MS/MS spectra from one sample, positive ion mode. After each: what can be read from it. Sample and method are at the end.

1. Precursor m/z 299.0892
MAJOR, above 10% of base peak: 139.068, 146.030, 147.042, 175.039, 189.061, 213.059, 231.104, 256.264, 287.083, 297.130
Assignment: Ion formula probably C15H16NaO5+. Much of the strong signal is not assigned to this ion. Eluted at 546 s.

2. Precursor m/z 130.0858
MAJOR, above 10% of base peak: 84.080 [C5H10N+ loss of CH2O2], 130.086 [precursor]
MINOR, below 10%: 87.000, 97.010, 117.958
Assignment: Likely formula C6H11NO2 ([M+H]+, ion C6H12NO2+). Likely class: Carboxylic acids and derivatives. Confidence 0.86. Eluted at 546 s.
Possible structures for C6H11NO2 [M+H]+ (probability): cycloleucine, NC1(C(=O)O)CCCC1: 0.26; none of these: 0.74

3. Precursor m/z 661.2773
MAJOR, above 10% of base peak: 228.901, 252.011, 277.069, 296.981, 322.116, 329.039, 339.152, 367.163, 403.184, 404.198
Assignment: Ion formula probably C39H42NaO8+. This scan alone may not settle the call. Much of the strong signal is not assigned to this ion. Eluted at 546 s.

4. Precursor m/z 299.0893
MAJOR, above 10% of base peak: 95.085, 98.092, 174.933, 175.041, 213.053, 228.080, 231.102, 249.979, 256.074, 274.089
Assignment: Ion formula probably C15H16NaO5+. This scan alone may not settle the call. Eluted at 547 s.

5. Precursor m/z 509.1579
MAJOR, above 10% of base peak: 251.068 [C14H12NaO3+], 281.080, 282.081, 299.090
MINOR, below 10%: 252.069, 253.138, 265.086 [C17H13O3+], 269.084, 270.086, 281.030
Assignment: Likely formula C29H26O7 ([M+Na]+, ion C29H26NaO7+). This scan alone may not settle the call. Confidence 0.82. Eluted at 548 s.

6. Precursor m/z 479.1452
MAJOR, above 10% of base peak: 251.068 [C14H12NaO3+], 252.073, 269.079 [C14H14NaO4+]
MINOR, below 10%: 233.896, 251.025, 253.101 [C20H13+], 257.058 [C16H10NaO2+], 371.105, 380.102, 431.924
Assignment: Composition C28H24NaO6+; not identified further. This scan alone may not settle the call. Confidence 0.93. Eluted at 550 s.

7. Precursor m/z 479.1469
MAJOR, above 10% of base peak: 251.067 [C14H12NaO3+], 252.072, 269.082 [C16H13O4+]
MINOR, below 10%: 139.002, 191.965, 270.094, 379.125, 379.219, 380.109, 407.197
Assignment: Composition C28H24NaO6+; not identified further. This scan alone may not settle the call. Confidence 0.97. Eluted at 551 s.

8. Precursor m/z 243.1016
MAJOR, above 10% of base peak: 131.048, 173.057, 175.039 [C10H7O3+ loss of C5H8], 187.038 [C11H7O3+ loss of C4H8], 189.054 [C11H9O3+ loss of C4H6], 190.055, 213.056, 243.101 [precursor]
MINOR, below 10%: 115.050, 227.064
Assignment: Composition C15H15O3+; not identified further. This scan alone may not settle the call. Confidence 0.98. Eluted at 552 s.
Possible structures for C15H16O4 [M+H-H2O]+ (probability): Auraptenol, C=C(C)C(O)Cc1c(OC)ccc2ccc(=O)oc12: 0.17; none of these: 0.83

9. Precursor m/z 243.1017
MAJOR, above 10% of base peak: 131.046, 145.065 [C10H9O+ loss of C5H6O2], 159.045, 173.060 [C11H9O2+ loss of C4H6O], 175.037, 187.042, 189.055 [C11H9O3+ loss of C4H6], 201.059, 213.053, 243.102 [precursor]
Assignment: Likely formula C15H14O3 ([M+H]+, ion C15H15O3+). This scan alone may not settle the call. Confidence 0.70. Eluted at 553 s.

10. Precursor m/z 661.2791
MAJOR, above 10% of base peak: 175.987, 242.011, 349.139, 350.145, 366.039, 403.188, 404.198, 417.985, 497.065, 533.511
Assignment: Ion formula probably C39H42NaO8+. This scan alone may not settle the call. Eluted at 553 s.

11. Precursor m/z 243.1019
MAJOR, above 10% of base peak: 131.048 [C9H7O+ loss of C6H8O2], 159.044 [C10H7O2+ loss of C5H8O], 187.037, 189.056 [C11H9O3+ loss of C4H6], 190.060, 201.055 [C12H9O3+ loss of C3H6], 243.101 [precursor]
MINOR, below 10%: 202.057, 210.070, 212.081
Assignment: Composition C15H15O3+; not identified further. This scan alone may not settle the call. Confidence 0.98. Eluted at 554 s.
Possible structures for C15H16O4 [M+H-H2O]+ (probability): Auraptenol, C=C(C)C(O)Cc1c(OC)ccc2ccc(=O)oc12: 0.19; Micromarin F, COc1ccc2ccc(=O)oc2c1CC=C(C)CO: 0.05; none of these: 0.76

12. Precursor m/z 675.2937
MAJOR, above 10% of base peak: 349.143, 350.141, 351.148
MINOR, below 10%: 97.066 [C6H9O+], 107.085, 243.174 [C17H23O+], 317.199, 346.249, 573.970
Assignment: Ion formula probably C40H44NaO8+. This scan alone may not settle the call. Confidence 0.85. Eluted at 556 s.

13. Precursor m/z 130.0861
MAJOR, above 10% of base peak: 84.081 [C5H10N+ loss of CH2O2], 130.086 [precursor]
MINOR, below 10%: 82.061, 86.096 [C5H12N+ loss of CO2], 88.953, 103.047, 118.971, 119.960
Assignment: Likely formula C6H11NO2 ([M+H]+, ion C6H12NO2+). Confidence 0.88. Eluted at 556 s.
Possible structures for C6H11NO2 [M+H]+ (probability): N-Methyl-L-proline, CN1CCCC1C(=O)O: 0.10; none of these: 0.90

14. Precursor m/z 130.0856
MAJOR, above 10% of base peak: 84.080 [C5H10N+ loss of CH2O2], 130.086 [precursor]
MINOR, below 10%: 86.096 [C5H12N+ loss of CO2], 88.930, 90.979, 119.974, 127.041
Assignment: Ion formula probably C6H12NO2+. Confidence 0.78. Eluted at 561 s.

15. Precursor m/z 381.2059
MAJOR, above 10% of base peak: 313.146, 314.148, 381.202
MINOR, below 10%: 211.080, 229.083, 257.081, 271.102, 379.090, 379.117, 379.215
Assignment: Ion formula probably C24H29O4+. This scan alone may not settle the call. Eluted at 562 s.

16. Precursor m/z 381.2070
MAJOR, above 10% of base peak: 229.088, 257.080 [C15H13O4+ loss of C9H16], 313.144 [C19H21O4+ loss of C5H8], 314.148, 381.208 [precursor]
MINOR, below 10%: 228.084, 271.113, 280.110, 297.114, 371.096
Assignment: Likely formula C24H28O4 ([M+H]+, ion C24H29O4+). Likely class: Coumarins and derivatives. This scan alone may not settle the call. Confidence 0.81. Eluted at 563 s.
Possible structures for C24H28O4 [M+H]+ (probability): Ponfolin, C=CC(C)(C)Oc1c2c(c(C(C)(C)C=C)c3oc(=O)ccc13)OC(C)(C)C=C2: 0.34; Clausarin, C=CC(C)(C)c1cc2c(O)c3c(c(C(C)(C)C=C)c2oc1=O)OC(C)(C)C=C3: 0.04; none of these: 0.62

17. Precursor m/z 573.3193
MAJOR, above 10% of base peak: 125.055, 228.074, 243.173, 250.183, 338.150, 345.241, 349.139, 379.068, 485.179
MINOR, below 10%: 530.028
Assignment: No confident formula. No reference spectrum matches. Eluted at 563 s.

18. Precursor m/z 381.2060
MAJOR, above 10% of base peak: 213.052, 257.081 [C15H13O4+ loss of C9H16], 271.099, 313.143 [C19H21O4+ loss of C5H8], 314.145, 381.203 [precursor]
MINOR, below 10%: 137.055, 215.028, 258.084, 371.103
Assignment: Ion formula probably C24H29O4+. Confidence 0.57. Eluted at 565 s.
Possible structures for C24H28O4 [M+H]+ (probability): Ponfolin, C=CC(C)(C)Oc1c2c(c(C(C)(C)C=C)c3oc(=O)ccc13)OC(C)(C)C=C2: 0.20; Kinocoumarin, C=CC(C)(C)C1=Cc2c(c(C(C)(C)C=C)c3oc(=O)ccc3c2O)OC1(C)C: 0.04; none of these: 0.76

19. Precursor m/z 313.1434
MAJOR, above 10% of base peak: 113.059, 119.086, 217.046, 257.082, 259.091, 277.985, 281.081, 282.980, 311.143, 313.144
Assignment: Ion formula probably C19H21O4+. This scan alone may not settle the call. Much of the strong signal is not assigned to this ion. Eluted at 565 s.

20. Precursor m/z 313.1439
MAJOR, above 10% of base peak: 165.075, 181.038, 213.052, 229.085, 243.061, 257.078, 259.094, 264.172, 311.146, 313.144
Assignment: Ion formula probably C19H21O4+. This scan alone may not settle the call. Much of the strong signal is not assigned to this ion. Eluted at 567 s.

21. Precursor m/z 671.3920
MAJOR, above 10% of base peak: 243.169 [C12H23N2O3+], 345.241, 346.242, 349.143 [C22H21O4+], 350.144
MINOR, below 10%: 81.031, 125.056, 344.073, 453.093, 668.275
Assignment: [M+H]+ of C38H50N6O5; a weak lead is COc1ccc(C23CCC(CN(C(=O)C4CCC(OC(=O)N5CC(O)C5)CC4)c4nccc(-c5cnn(C(C)C)c5)n4)(CC2)CC3)cc1C or something close to it. This scan alone may not settle the call. Confidence 0.51. Eluted at 570 s.

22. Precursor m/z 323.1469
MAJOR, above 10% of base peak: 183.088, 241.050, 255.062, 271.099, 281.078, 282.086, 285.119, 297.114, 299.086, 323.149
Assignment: No confident formula. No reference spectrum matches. Eluted at 571 s.

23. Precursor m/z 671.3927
MAJOR, above 10% of base peak: 345.237 [C17H33N2O5+], 349.142, 350.145
MINOR, below 10%: 125.056, 183.100 [C6H11N6O+], 243.180, 244.164 [C11H22N3O3+], 346.248 [C20H32N3O2+], 393.161, 443.095
Assignment: [M+H]+ of C38H50N6O5; a weak lead is COc1ccc(C23CCC(CN(C(=O)C4CCC(OC(=O)N5CC(O)C5)CC4)c4cnnc(-c5cnn(C(C)C)c5)c4)(CC2)CC3)cc1C or something close to it. This scan alone may not settle the call. Confidence 0.50. Eluted at 571 s.

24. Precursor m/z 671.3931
MAJOR, above 10% of base peak: 243.172 [C15H21N3+•], 345.247 [C25H31N+•], 349.140 [C18H17N6O2+], 350.143, 668.288
MINOR, below 10%: 288.092, 346.242, 413.180 [C21H25N4O5+], 430.129, 669.288
Assignment: Ion formula probably C38H51N6O5+. Confidence 0.52. Eluted at 573 s.

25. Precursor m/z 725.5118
MAJOR, above 10% of base peak: 81.069, 263.236 [C18H31O+], 345.240, 349.147, 403.185, 597.497, 599.504 [C39H67O4+ loss of C2H7O4P], 600.501, 601.504, 723.484
Assignment: Likely formula C41H73O8P ([M+H]+, ion C41H74O8P+). Confidence 0.80. Eluted at 573 s.
Possible structures for C41H73O8P [M+H]+ (probability): CCCCCC=CCC=CCCCCCCCC(=O)OCC(COP(=O)(O)OCC)OC(=O)CCCCCCCC=CCC=CCCCCC: 0.19; CCC=CCC=CCC=CCCCCCCCCCC(=O)OC(COC(=O)CCCCCCCC=CCCCCCC)COP(=O)(O)OCC: 0.10; CCCCC=CCC=CCCCCCCCC(=O)OCC(COP(=O)(O)OCC)OC(=O)CCCCCCCC=CCC=CCCCCCC: 0.05; CCCC=CCC=CCCCCCCCC(=O)OCC(COP(=O)(O)OCC)OC(=O)CCCCCCCCCC=CCC=CCCCCC: 0.05; none of these: 0.61

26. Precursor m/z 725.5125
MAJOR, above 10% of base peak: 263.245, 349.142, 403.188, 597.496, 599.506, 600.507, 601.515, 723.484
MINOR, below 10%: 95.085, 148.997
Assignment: Likely formula C41H73O8P ([M+H]+, ion C41H74O8P+). Eluted at 574 s.

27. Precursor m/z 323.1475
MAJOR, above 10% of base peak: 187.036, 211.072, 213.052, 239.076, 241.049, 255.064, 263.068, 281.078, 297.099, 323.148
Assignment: No confident formula. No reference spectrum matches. Eluted at 574 s.

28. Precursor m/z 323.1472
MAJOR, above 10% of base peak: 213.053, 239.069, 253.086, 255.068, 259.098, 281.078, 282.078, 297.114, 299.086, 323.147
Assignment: No confident formula. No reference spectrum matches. Eluted at 575 s.

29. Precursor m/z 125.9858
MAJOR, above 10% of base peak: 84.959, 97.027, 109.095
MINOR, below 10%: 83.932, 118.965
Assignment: Reads as inorganic or metal-containing ion. Confidence 0.65. Eluted at 575 s.

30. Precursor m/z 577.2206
MAJOR, above 10% of base peak: 321.150 [C21H21O3+], 349.140 [C20H22NaO4+], 350.146
MINOR, below 10%: 243.171 [C15H24NaO+], 251.068 [C14H12NaO3+], 252.070, 346.251, 351.143, 460.191, 460.687
Assignment: Likely formula C34H34O7 ([M+Na]+, ion C34H34NaO7+). This scan alone may not settle the call. Confidence 0.87. Eluted at 577 s.
Possible structures for C34H34O7 [M+Na]+ (probability): C=CC(C)(C)c1c2c3c(c4ccc(=O)oc14)OC(C)(C=Cc1c(OC)ccc4ccc(=O)oc14)CC3CC(C)(C)O2: 0.10; C=CC(C)(C)c1c2c3c(c4ccc(=O)oc14)OC(C)(C=Cc1cc4ccc(=O)oc4cc1OC)CC3CC(C)(C)O2 (in silico): 0.05; none of these: 0.85

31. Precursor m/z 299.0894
MAJOR, above 10% of base peak: 139.075 [C8H11O2+ loss of C7H5NaO3], 175.037 [C8H8NaO3+ loss of C7H8O2], 176.046 [C10H8O3+•], 187.035, 213.054 [C13H9O3+ loss of C2H7NaO2], 231.101 [C14H15O3+ loss of CHNaO2], 232.107, 252.920
MINOR, below 10%: 99.077, 156.890
Assignment: Ion formula probably C15H16NaO5+. Confidence 0.72. Eluted at 577 s.

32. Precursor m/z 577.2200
MAJOR, above 10% of base peak: 345.239, 349.140 [C20H22NaO4+], 350.145
MINOR, below 10%: 81.030, 243.171 [C15H24NaO+], 244.175, 281.079 [C15H14NaO4+], 321.147, 367.154, 575.430
Assignment: Likely formula C34H34O7 ([M+Na]+, ion C34H34NaO7+). This scan alone may not settle the call. Confidence 0.87. Eluted at 579 s.
Possible structures for C34H34O7 [M+Na]+ (probability): C=CC(C)(C)c1c2c3c(c4ccc(=O)oc14)OC(C)(C=Cc1c(OC)ccc4ccc(=O)oc14)CC3CC(C)(C)O2: 0.10; C=CC(C)(C)c1c2c3c(c4ccc(=O)oc14)OC(C)(C=Cc1cc4ccc(=O)oc4cc1OC)CC3CC(C)(C)O2 (in silico): 0.05; none of these: 0.85

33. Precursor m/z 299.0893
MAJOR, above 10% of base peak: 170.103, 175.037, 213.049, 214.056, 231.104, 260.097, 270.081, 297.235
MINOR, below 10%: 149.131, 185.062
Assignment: Ion formula probably C15H16NaO5+. This scan alone may not settle the call. Eluted at 579 s.

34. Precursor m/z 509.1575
MAJOR, above 10% of base peak: 251.069 [C16H11O3+], 281.080, 282.078, 299.087
MINOR, below 10%: 265.086 [C17H13O3+], 267.097, 269.080 [C16H13O4+], 283.085, 386.111, 491.233
Assignment: Likely formula C29H26O7 ([M+Na]+, ion C29H26NaO7+). This scan alone may not settle the call. Confidence 0.85. Eluted at 581 s.

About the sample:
Instrument: maXis 4G
Method: maXis 4G LC-MS
Run type: blank
Project: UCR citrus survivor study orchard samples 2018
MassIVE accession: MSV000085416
